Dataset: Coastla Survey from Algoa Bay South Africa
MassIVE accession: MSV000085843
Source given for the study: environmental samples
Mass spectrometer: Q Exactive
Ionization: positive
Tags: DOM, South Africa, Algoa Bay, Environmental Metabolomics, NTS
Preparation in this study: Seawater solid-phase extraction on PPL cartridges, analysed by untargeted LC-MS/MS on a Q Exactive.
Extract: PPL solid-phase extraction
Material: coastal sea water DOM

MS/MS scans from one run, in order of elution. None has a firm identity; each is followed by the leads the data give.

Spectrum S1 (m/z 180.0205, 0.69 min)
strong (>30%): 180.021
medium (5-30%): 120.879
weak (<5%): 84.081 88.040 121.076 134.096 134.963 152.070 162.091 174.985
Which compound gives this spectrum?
Unknown.

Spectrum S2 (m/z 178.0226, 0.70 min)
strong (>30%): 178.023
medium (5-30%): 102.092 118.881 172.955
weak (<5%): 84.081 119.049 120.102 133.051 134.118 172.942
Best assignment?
Unknown.

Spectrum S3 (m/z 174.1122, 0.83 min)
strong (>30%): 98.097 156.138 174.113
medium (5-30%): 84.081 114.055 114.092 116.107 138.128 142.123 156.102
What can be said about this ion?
Likely formula C8H15NO3 ([M+H]+, ion C8H16NO3+).

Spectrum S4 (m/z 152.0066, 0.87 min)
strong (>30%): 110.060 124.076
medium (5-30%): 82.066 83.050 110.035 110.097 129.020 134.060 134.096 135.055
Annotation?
The ion is C3H3N3NaO3+. Another ion of the same compound would help confirm this.

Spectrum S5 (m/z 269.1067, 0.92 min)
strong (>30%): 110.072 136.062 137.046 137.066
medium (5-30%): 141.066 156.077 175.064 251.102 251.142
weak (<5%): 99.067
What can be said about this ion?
Fragments with one fitting formula: 156.077 C6H10N3O2+, 141.066 C6H9N2O2+, 137.046 C5H5N4O+, 110.072 C5H8N3+. Commonly read as 110.072 (histidine immonium), though other structures fit.

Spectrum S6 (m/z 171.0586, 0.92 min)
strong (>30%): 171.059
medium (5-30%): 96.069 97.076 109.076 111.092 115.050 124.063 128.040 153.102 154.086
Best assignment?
Likely formula C7H10N2OS ([M+H]+, ion C7H11N2OS+).

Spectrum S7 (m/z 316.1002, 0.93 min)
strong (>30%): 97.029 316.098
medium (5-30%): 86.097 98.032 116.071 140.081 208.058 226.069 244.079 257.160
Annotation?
Fragments with one fitting formula: 116.071 C5H10NO2+, 97.029 C5H5O2+, 86.097 C5H12N+. Commonly read as 86.097 (leucine or isoleucine immonium), though other structures fit.

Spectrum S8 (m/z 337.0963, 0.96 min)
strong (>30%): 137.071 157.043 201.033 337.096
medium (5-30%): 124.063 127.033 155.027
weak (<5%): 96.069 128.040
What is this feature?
Ion formula probably C14H17N4O4S+.

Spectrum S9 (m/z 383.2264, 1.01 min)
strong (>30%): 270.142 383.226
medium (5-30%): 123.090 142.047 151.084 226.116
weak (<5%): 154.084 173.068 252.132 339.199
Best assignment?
Ion formula probably C16H32N4NaO5+.
Possible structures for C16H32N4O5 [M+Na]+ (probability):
- 0.05 Thr-Lys-Leu, CC(C)CC(NC(=O)C(CCCCN)NC(=O)C(N)C(C)O)C(=O)O
- 0.04 Ile-Lys-Thr, CCC(C)C(N)C(=O)NC(CCCCN)C(=O)NC(C(=O)O)C(C)O
- 0.04 CCC(C)C(N)C(=O)NC(CCCCN)C(=O)NC(CO)C(=O)OC (in silico)
- 0.87 none of these

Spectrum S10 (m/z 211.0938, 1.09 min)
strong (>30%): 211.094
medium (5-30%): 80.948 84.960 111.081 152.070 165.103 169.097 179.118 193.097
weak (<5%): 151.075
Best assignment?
Fragments with one fitting formula: 169.097 C8H13N2O2+, 165.103 C9H13N2O+, 111.081 C7H11O+.

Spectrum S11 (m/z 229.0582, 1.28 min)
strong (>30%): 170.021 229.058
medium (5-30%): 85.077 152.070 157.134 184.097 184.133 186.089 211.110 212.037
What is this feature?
Fragments with one fitting formula: 85.077 C4H9N2+.

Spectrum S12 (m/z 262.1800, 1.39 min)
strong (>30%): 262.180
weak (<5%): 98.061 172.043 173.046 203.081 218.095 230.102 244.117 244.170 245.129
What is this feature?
Ion formula probably C16H24NO2+.

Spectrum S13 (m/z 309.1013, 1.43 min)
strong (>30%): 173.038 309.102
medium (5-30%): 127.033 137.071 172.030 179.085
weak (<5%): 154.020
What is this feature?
Ion formula probably C13H17N4O3S+.

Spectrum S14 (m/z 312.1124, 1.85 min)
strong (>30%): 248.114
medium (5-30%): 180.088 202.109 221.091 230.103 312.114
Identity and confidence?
Unassigned.

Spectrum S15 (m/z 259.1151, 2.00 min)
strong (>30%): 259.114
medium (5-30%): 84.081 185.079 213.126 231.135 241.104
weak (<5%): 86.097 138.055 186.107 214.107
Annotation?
Fragments with one fitting formula: 138.055 C7H8NO2+.

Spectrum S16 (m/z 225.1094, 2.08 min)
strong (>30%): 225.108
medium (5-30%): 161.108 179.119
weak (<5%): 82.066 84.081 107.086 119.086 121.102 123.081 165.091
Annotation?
Unassigned.

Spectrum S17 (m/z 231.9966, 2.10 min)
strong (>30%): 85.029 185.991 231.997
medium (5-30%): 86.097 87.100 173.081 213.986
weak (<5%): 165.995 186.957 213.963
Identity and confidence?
Ion formula probably C8H11BrNO2+.

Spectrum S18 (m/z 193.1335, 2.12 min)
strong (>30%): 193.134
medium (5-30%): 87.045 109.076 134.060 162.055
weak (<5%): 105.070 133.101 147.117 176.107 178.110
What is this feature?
Likely formula C11H16N2O ([M+H]+, ion C11H17N2O+).

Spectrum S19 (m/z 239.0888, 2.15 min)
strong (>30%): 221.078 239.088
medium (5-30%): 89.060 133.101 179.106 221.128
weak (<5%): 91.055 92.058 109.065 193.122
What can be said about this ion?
Ion formula probably C10H16NaO5+.

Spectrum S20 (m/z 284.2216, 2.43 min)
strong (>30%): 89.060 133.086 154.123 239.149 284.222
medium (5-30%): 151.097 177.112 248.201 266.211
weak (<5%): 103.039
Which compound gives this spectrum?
Ion formula probably C16H30NO3+.
Possible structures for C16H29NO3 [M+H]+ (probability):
- 0.11 2-[1-[(heptanoylamino)methyl]cyclohexyl]acetic acid, CCCCCCC(=O)NCC1(CC(=O)O)CCCCC1
- 0.89 none of these

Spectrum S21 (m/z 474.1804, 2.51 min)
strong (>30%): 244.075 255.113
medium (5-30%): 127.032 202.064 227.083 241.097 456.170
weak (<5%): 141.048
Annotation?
Mass differences fit H2O to 456.170.

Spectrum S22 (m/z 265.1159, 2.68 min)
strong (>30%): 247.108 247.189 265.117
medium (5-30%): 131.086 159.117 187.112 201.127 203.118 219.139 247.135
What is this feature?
Unassigned.

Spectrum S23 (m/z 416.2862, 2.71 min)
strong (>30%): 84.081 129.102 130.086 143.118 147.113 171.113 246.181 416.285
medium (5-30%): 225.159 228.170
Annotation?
Likely formula C19H37N5O5 ([M+H]+, ion C19H38N5O5+).
Possible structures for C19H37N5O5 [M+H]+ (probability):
- 0.09 CC(C)CC(NC(=O)CN)C(=O)NC(C(=O)NC(CCCCN)C(=O)O)C(C)C
- 0.04 CC(=O)NC(CCCCN)C(=O)NC(C(=O)NC(CCCCN)C(=O)O)C(C)C (in silico)
- 0.03 CC(N)C(=O)NC(C(=O)NC(C(=O)NC(CCCCN)C(=O)O)C(C)C)C(C)C (in silico)
- 0.84 none of these

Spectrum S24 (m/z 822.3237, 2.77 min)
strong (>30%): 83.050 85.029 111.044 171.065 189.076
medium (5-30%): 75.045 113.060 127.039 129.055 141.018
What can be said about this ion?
Ion formula probably C32H56NO23+.

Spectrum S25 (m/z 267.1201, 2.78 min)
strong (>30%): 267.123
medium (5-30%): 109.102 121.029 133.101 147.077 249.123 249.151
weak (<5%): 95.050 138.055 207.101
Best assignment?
Mass differences fit C2H4O2 to 207.101. Fragments with one fitting formula: 147.077 C5H11N2O3+, 109.102 C8H13+, 95.050 C6H7O+.

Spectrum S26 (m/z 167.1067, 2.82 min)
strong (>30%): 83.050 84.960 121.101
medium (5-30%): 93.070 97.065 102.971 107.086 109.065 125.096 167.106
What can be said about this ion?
The ion is C10H15O2+.

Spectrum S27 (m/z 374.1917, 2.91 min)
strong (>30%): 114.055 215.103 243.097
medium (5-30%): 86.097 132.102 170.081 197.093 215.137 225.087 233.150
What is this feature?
Likely formula C16H27N3O7 ([M+H]+, ion C16H28N3O7+). Class: Carboxylic acids and derivatives.

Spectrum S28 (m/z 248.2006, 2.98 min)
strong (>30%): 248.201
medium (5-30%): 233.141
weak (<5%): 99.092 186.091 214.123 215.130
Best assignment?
Ion formula probably C16H26NO+.

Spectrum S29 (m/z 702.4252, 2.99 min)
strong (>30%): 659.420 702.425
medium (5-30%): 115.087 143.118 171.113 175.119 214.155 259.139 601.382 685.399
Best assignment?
Mass differences fit NH3 to 685.399, HNCO to 659.420. Fragments with one fitting formula: 143.118 C7H15N2O+, 115.087 C5H11N2O+.

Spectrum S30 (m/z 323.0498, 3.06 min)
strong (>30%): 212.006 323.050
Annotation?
Formula candidates: C16H16ClO3S+ 0.12.
